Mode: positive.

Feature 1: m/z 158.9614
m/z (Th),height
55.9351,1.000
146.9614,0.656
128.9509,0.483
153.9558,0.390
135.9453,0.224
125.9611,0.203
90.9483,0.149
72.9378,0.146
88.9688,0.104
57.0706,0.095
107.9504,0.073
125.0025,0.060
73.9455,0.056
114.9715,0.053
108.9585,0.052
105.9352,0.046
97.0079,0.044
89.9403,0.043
Reads as inorganic or metal-containing ion. Eluted at 67 s.

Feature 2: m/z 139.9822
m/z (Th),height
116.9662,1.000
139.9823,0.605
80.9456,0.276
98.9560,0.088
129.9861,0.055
Reads as inorganic or metal-containing ion. Eluted at 42 s.

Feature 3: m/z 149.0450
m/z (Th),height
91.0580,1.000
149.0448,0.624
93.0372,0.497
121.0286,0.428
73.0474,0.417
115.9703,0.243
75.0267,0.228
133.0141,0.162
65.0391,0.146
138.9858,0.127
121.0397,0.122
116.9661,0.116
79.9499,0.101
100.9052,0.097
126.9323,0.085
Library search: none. No formula scored well. By mass alone: 121.0397 C6H5N2O+. Eluted at 60 s.

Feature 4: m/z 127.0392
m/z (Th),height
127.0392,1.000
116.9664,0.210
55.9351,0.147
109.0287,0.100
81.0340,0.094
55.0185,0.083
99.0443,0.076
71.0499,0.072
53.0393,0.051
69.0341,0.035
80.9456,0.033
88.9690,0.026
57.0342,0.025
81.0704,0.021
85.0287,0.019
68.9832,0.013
The ion is C6H7O3+. Class: Pyrans. Eluted at 34 s.
Peak formulas, by exact mass: 53.0393 = C4H5+ (loss of C2H2O3); 55.0185 = C3H3O+ (loss of C3H4O2); 57.0342 = C3H5O+ (loss of C3H2O2); 69.0341 = C4H5O+ (loss of C2H2O2); 71.0499 = C4H7O+ (loss of C2O2); 81.0340 = C5H5O+ (loss of CH2O2); 85.0287 = C4H5O2+ (loss of C2H2O); 99.0443 = C5H7O2+ (loss of CO); 109.0287 = C6H5O2+ (loss of H2O); 127.0392 = C6H7O3+ (precursor)

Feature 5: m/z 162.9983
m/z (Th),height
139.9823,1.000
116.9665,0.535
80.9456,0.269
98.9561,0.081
Reads as inorganic or metal-containing ion. Eluted at 44 s.

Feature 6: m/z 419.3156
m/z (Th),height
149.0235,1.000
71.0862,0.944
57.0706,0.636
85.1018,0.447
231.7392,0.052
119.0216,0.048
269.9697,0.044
C26H43O4+; most likely C26H42O4 as [M+H]+. No structure assigned. Eluted at 66 s.
Peak formulas, by exact mass: 57.0706 = C4H9+; 71.0862 = C5H11+; 85.1018 = C6H13+; 149.0235 = C8H5O3+
Possible structures for C26H42O4 [M+H]+ (probability): 0.30 Diisononyl phthalate, CC(C)CCCCCCOC(=O)c1ccccc1C(=O)OCCCCCCC(C)C; 0.05 Bis(3,5,5-trimethylhexyl) phthalate, CC(CCOC(=O)c1ccccc1C(=O)OCCC(C)CC(C)(C)C)CC(C)(C)C; 0.03 bis(2,4-dimethylheptyl) benzene-1,2-dicarboxylate, CCCC(C)CC(C)COC(=O)c1ccccc1C(=O)OCC(C)CC(C)CCC; 0.62 something else

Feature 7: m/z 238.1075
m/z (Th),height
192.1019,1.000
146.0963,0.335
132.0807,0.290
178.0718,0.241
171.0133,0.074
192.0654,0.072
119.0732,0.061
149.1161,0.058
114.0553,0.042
[M+H]+ of C12H15NO4; a weak lead is 1-carboxyethylphenylalanine, CC(NC(Cc1ccccc1)C(=O)O)C(=O)O or something close to it. Eluted at 32 s.
Peak formulas, by exact mass: 114.0553 = C5H8NO2+; 132.0807 = C9H10N+; 146.0963 = C10H12N+ (loss of C2H4O4); 192.0654 = C10H10NO3+ (loss of C2H6O); 192.1019 = C11H14NO2+ (loss of CH2O2)
Possible structures for C12H15NO4 [M+H]+ (probability): 0.28 1-carboxyethylphenylalanine, CC(NC(Cc1ccccc1)C(=O)O)C(=O)O; 0.72 something else

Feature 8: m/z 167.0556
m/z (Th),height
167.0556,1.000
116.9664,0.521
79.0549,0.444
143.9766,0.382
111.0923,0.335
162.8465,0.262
Reads as inorganic or metal-containing ion. This scan alone may not settle the call. Eluted at 51 s.

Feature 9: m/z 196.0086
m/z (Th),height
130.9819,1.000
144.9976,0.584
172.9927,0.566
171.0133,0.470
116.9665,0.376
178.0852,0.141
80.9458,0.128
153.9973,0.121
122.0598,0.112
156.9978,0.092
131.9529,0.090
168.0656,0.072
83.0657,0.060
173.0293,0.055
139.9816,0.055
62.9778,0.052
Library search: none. No formula scored well. Precursor loses C2H2O to 153.9973. Eluted at 31 s.

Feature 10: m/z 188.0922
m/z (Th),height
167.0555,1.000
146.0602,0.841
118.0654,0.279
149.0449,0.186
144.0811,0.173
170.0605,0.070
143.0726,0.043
Reads as siloxane background ion. Eluted at 26 s.

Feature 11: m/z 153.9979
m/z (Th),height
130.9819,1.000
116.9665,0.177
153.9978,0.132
Reads as inorganic or metal-containing ion. Eluted at 37 s.

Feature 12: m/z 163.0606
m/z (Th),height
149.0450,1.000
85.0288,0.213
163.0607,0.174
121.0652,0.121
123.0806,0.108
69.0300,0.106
Best ion formula, uncertain: C6H11O5+. Eluted at 26 s.
Peak formulas, by exact mass: 85.0288 = C4H5O2+ (loss of C2H6O3); 149.0450 = C5H9O5+ (loss of CH2); 163.0607 = C6H11O5+ (precursor)

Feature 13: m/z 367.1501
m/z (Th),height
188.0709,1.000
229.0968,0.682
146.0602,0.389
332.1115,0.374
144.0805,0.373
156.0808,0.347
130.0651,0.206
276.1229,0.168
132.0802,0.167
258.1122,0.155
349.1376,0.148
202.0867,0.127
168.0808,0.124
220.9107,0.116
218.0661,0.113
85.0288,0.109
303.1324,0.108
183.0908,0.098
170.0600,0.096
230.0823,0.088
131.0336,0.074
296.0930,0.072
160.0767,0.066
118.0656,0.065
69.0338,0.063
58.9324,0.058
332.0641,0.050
[M+H]+ of C17H22N2O7; probably 1-beta-D-Glucopyranosyl-L-tryptophan, NC(Cc1cn(C2OC(CO)C(O)C(O)C2O)c2ccccc12)C(=O)O or a near isomer. Eluted at 33 s.
Peak formulas, by exact mass: 69.0338 = C4H5O+; 85.0288 = C4H5O2+; 118.0656 = C8H8N+; 130.0651 = C9H8N+; 131.0336 = C5H7O4+; 132.0802 = C9H10N+; 144.0805 = C10H10N+; 146.0602 = C9H8NO+; 156.0808 = C11H10N+; 160.0767 = C10H10NO+; 168.0808 = C12H10N+; 170.0600 = C11H8NO+; 188.0709 = C11H10NO2+; 202.0867 = C12H12NO2+; 218.0661 = C8H12NO6+; 229.0968 = C13H13N2O2+; 230.0823 = C13H12NO3+; 258.1122 = C15H16NO3+; 276.1229 = C15H18NO4+ (loss of C2H5NO3); 296.0930 = C17H14NO4+ (loss of H9NO3); 303.1324 = C13H21NO7+•
Possible structures for C17H22N2O7 [M+H]+ (probability): 0.30 Tryptophan 2-C-mannoside, NC(Cc1c(C2OC(CO)C(O)C(O)C2O)[nH]c2ccccc12)C(=O)O; 0.22 1-beta-D-Glucopyranosyl-L-tryptophan, NC(Cc1cn(C2OC(CO)C(O)C(O)C2O)c2ccccc12)C(=O)O; 0.03 O=C(O)C1Cc2c([nH]c3ccccc23)C(C(O)C(O)C(O)C(O)CO)N1; 0.45 something else

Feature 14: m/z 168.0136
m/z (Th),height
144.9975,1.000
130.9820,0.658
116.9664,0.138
Reads as inorganic or metal-containing ion. This scan alone may not settle the call. Eluted at 38 s.

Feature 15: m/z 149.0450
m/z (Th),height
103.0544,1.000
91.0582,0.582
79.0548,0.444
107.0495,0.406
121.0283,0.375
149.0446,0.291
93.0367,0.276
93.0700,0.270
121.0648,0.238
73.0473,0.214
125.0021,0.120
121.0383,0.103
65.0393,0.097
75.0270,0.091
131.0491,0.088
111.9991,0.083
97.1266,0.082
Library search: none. No formula scored well. By mass alone: 79.0548 C6H7+. Eluted at 23 s.

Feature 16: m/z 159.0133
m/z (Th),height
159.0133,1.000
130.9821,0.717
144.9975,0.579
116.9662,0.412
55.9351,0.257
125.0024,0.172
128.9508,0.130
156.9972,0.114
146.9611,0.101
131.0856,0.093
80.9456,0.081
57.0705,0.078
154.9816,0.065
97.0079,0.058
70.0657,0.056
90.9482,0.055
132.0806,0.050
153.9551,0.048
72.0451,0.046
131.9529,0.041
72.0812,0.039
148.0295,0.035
Reads as inorganic or metal-containing ion. Eluted at 25 s.

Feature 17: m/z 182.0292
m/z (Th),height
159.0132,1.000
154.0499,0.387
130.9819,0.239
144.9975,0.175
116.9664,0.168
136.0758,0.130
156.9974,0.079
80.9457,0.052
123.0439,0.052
Reads as inorganic or metal-containing ion. This scan alone may not settle the call. Eluted at 24 s.

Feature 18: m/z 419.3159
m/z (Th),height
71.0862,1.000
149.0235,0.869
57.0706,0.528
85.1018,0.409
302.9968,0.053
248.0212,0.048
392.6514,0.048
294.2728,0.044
C26H43O4+; most likely C26H42O4 as [M+H]+. No structure assigned. Eluted at 44 s.
Peak formulas, by exact mass: 57.0706 = C4H9+; 71.0862 = C5H11+; 85.1018 = C6H13+; 149.0235 = C8H5O3+
Possible structures for C26H42O4 [M+H]+ (probability): 0.30 Diisononyl phthalate, CC(C)CCCCCCOC(=O)c1ccccc1C(=O)OCCCCCCC(C)C; 0.05 Bis(3,5,5-trimethylhexyl) phthalate, CC(CCOC(=O)c1ccccc1C(=O)OCCC(C)CC(C)(C)C)CC(C)(C)C; 0.03 bis(2,4-dimethylheptyl) benzene-1,2-dicarboxylate, CCCC(C)CC(C)COC(=O)c1ccccc1C(=O)OCC(C)CC(C)CCC; 0.62 something else

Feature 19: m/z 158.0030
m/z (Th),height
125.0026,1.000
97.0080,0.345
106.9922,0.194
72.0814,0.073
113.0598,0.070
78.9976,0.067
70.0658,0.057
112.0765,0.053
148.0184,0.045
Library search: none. No formula scored well. Eluted at 27 s.

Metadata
The study covers: Botrytis cinerea, Bacillus subtilis
Acquired on: Q Exactive HF
Preparation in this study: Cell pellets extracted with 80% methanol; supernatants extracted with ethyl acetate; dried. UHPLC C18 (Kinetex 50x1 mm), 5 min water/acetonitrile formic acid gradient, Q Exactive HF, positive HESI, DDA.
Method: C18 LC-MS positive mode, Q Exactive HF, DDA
Study: Botrytis-Bacillus - Interaction
Keywords: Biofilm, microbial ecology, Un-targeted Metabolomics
